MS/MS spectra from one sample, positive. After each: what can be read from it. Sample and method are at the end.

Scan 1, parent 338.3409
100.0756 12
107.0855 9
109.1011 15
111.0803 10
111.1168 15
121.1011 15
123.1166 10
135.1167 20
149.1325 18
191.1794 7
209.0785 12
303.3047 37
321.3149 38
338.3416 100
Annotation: A weak lead: FA 22:1 amide, C22H43NO, [M+H]+. RT = 8.5 min.
Peak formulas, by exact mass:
  m/z 100.0756 C5H10NO+
  m/z 107.0855 C8H11+
  m/z 109.1011 C8H13+
  m/z 111.0803 C7H11O+
  m/z 111.1168 C8H15+
  m/z 121.1011 C9H13+
  m/z 123.1166 C9H15+
  m/z 135.1167 C10H15+
  m/z 149.1325 C11H17+ loss of C11H27NO
  m/z 303.3047 C22H39+ loss of H2O + NH3
  m/z 321.3149 C22H41O+ loss of NH3
  m/z 338.3416 precursor

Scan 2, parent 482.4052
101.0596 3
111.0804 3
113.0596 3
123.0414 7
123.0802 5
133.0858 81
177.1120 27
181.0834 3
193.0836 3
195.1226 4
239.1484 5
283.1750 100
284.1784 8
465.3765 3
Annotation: Likely formula C25H52O7 ([M+NH4]+, ion C25H56NO7+). Class: Organooxygen compounds. RT = 8.0 min.
Peak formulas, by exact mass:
  m/z 123.0802 C8H11O+
  m/z 195.1226 C8H19O5+
  m/z 239.1484 C10H23O6+
  m/z 283.1750 C12H27O7+ loss of C13H29N
Chance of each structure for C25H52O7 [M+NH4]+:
  CCCCCCCCCCCCCOCCOCCOCCOCCOCCOCCO 0.24
  CCCCCCCCCCCC(C)OCCOCCOCCOCCOCCOCCO (in silico) 0.08
  not listed 0.68

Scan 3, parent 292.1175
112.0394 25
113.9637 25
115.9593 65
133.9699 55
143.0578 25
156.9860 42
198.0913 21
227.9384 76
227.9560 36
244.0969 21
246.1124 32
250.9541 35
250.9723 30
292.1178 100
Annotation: Tentative composition C15H18NO5+. This scan alone may not settle the call. Much of the strong signal is not assigned to this ion. RT = 0.6 min

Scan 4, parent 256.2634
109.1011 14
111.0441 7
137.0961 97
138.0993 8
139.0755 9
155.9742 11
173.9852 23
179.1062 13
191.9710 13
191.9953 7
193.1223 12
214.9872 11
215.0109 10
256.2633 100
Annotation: Ranked ion formulas (unconfirmed): C16H34NO+ (35% of fragment height). RT = 8.2 min

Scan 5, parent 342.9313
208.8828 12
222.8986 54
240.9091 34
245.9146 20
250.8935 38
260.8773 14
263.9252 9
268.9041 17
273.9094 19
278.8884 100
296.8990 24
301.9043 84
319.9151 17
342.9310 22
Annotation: Reads as inorganic or metal-containing ion. RT = 10.9 min

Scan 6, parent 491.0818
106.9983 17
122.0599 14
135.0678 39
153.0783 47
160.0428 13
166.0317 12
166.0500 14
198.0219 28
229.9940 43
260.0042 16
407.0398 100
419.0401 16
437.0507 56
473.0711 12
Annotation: Precursor loses H2O to 473.0711, 3 H2O to 437.0507. Small ions: 122.0599 C7H8NO+. RT = 0.7 min

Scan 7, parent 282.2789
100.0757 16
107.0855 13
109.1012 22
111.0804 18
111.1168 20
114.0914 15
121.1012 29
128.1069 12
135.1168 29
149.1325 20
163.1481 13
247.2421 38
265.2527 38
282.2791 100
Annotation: A weak lead: FA 18:1 amide, C18H35NO, [M+H]+. RT = 8.2 min.
Peak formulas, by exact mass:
  m/z 100.0757 C5H10NO+ loss of C13H26
  m/z 107.0855 C8H11+ loss of C10H25NO
  m/z 109.1012 C8H13+ loss of C10H23NO
  m/z 111.0804 C7H11O+ loss of C11H25N
  m/z 111.1168 C8H15+ loss of C10H21NO
  m/z 114.0914 C6H12NO+ loss of C12H24
  m/z 121.1012 C9H13+ loss of C9H23NO
  m/z 128.1069 C7H14NO+ loss of C11H22
  m/z 135.1168 C10H15+ loss of C8H21NO
  m/z 149.1325 C11H17+ loss of C7H19NO
  m/z 247.2421 C18H31+ loss of H2O + NH3
  m/z 265.2527 C18H33O+ loss of NH3
  m/z 282.2791 precursor

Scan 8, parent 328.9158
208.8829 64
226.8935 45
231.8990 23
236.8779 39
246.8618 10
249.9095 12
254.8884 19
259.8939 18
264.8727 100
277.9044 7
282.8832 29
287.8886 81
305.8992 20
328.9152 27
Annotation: Reads as inorganic or metal-containing ion. RT = 11.0 min

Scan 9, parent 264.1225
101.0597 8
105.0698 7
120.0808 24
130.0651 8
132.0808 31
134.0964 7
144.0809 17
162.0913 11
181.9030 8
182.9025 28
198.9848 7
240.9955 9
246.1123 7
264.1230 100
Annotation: Tentative composition C14H18NO4+. RT = 0.6 min.
Peak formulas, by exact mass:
  m/z 101.0597 C5H9O2+ loss of C9H9NO2
  m/z 105.0698 C8H9+ loss of C6H9NO4
  m/z 120.0808 C8H10N+ loss of C6H8O4
  m/z 130.0651 C9H8N+ loss of C5H10O4
  m/z 132.0808 C9H10N+ loss of C5H8O4
  m/z 134.0964 C9H12N+ loss of C5H6O4
  m/z 144.0809 C10H10N+ loss of C4H8O4
  m/z 162.0913 C10H12NO+ loss of C4H6O3
  m/z 246.1123 C14H16NO3+ loss of H2O
  m/z 264.1230 precursor

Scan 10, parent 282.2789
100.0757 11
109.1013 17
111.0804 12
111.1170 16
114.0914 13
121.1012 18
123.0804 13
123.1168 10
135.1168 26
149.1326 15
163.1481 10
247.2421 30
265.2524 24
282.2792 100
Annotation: A weak lead: FA 18:1 amide, C18H35NO, [M+H]+. RT = 8.3 min.
Peak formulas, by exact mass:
  m/z 100.0757 C5H10NO+ loss of C13H26
  m/z 109.1013 C8H13+ loss of C10H23NO
  m/z 111.0804 C7H11O+ loss of C11H25N
  m/z 111.1170 C8H15+ loss of C10H21NO
  m/z 114.0914 C6H12NO+ loss of C12H24
  m/z 121.1012 C9H13+ loss of C9H23NO
  m/z 123.0804 C8H11O+ loss of C10H25N
  m/z 123.1168 C9H15+ loss of C9H21NO
  m/z 135.1168 C10H15+ loss of C8H21NO
  m/z 149.1326 C11H17+ loss of C7H19NO
  m/z 247.2421 C18H31+ loss of H2O + NH3
  m/z 265.2524 C18H33O+ loss of NH3
  m/z 282.2792 precursor

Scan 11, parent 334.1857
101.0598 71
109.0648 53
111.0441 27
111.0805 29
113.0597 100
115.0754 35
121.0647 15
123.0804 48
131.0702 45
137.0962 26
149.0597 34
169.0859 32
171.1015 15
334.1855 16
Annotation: Likely formula C15H24O7 ([M+NH4]+, ion C15H28NO7+). RT = 4.4 min.
Peak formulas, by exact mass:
  m/z 101.0598 C5H9O2+
  m/z 109.0648 C7H9O+
  m/z 111.0441 C6H7O2+
  m/z 111.0805 C7H11O+
  m/z 113.0597 C6H9O2+
  m/z 115.0754 C6H11O2+
  m/z 121.0647 C8H9O+
  m/z 123.0804 C8H11O+
  m/z 131.0702 C6H11O3+
  m/z 137.0962 C9H13O+ loss of C6H15NO6
  m/z 149.0597 C9H9O2+ loss of C6H19NO5
  m/z 169.0859 C9H13O3+ loss of C6H15NO4
  m/z 171.1015 C9H15O3+ loss of C6H13NO4
  m/z 334.1855 precursor

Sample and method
Source: Mus musculus
Instrument: Q Exactive
Sample: method: Q Exactive, C18 reverse phase, ESI positive, data-dependent MS/MS; extract: methanol-water (1:1), C18 fractions; material: primary neuronal culture
Dataset: Mice neuronal culture C18-collected fractions
